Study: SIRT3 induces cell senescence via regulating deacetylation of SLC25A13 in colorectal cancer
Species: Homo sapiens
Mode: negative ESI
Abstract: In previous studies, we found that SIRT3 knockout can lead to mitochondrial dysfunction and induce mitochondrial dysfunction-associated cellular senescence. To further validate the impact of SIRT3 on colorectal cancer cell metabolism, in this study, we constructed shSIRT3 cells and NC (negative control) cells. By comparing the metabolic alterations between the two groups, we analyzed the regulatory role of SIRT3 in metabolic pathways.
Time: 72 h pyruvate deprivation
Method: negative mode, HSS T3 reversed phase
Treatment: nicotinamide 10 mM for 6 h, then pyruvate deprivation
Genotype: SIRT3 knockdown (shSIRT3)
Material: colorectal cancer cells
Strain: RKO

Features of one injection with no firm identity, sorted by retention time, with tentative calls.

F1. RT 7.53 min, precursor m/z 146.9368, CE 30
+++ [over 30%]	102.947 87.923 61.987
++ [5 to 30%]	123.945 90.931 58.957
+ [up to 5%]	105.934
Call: Likely inorganic or metal-containing ion.

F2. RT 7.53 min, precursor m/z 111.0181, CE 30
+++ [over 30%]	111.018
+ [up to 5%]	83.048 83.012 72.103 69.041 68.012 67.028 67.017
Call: Neutral losses: HNCO to 68.012, CO2 to 67.028.

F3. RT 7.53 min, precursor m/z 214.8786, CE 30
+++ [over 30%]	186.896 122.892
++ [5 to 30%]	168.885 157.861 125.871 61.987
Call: Likely inorganic or metal-containing ion.

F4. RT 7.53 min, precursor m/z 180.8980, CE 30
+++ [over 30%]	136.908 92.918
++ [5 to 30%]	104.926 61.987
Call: Likely inorganic or metal-containing ion.

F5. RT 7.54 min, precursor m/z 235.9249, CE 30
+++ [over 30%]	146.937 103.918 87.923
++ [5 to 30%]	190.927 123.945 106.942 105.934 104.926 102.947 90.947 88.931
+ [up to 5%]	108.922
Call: Likely inorganic or metal-containing ion.

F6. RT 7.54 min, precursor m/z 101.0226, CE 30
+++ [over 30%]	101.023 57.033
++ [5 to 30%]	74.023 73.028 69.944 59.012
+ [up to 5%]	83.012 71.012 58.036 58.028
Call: Neutral losses: CO to 73.028, C2H2O to 59.012, CO2 to 57.033.

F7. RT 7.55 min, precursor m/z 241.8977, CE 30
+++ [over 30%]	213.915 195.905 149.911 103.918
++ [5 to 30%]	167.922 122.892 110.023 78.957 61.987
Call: Likely inorganic or metal-containing ion.

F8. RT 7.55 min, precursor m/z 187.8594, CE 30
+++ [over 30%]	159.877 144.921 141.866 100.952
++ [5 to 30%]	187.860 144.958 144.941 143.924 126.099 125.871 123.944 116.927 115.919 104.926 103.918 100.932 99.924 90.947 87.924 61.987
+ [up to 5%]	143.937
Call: Likely inorganic or metal-containing ion. The spectrum may be mixed.

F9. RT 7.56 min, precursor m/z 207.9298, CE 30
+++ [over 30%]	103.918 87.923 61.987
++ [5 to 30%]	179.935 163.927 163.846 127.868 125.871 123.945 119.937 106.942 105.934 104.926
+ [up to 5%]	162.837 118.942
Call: Likely inorganic or metal-containing ion.

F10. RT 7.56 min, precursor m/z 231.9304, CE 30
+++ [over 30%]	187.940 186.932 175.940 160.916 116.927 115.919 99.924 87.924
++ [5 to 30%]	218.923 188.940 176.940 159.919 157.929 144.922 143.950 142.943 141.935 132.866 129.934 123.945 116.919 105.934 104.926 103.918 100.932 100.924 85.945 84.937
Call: Likely inorganic or metal-containing ion.

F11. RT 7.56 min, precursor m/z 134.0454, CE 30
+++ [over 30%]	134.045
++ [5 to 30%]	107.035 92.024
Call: Composition C4H8NO4-; not identified further. A better scan would help confirm this.
Peak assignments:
  107.035 = C3H7O4- (HCN lost)
  134.045 = C4H8NO4- precursor

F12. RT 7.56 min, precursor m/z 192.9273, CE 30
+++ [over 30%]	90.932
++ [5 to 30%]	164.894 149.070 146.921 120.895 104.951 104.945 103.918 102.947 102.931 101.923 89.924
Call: Likely inorganic or metal-containing ion.

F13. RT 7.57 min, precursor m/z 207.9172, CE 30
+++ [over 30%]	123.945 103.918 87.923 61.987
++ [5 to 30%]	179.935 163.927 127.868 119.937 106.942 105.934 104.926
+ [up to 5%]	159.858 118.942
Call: Likely inorganic or metal-containing ion. The spectrum may be mixed.

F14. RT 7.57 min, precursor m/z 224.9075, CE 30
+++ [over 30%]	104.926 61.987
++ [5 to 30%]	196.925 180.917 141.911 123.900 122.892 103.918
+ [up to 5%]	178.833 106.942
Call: Likely inorganic or metal-containing ion.

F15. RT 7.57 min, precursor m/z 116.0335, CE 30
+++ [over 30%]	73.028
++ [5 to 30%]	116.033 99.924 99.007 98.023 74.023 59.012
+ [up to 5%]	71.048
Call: Neutral losses: NH3 to 99.007, HNCO to 73.028.
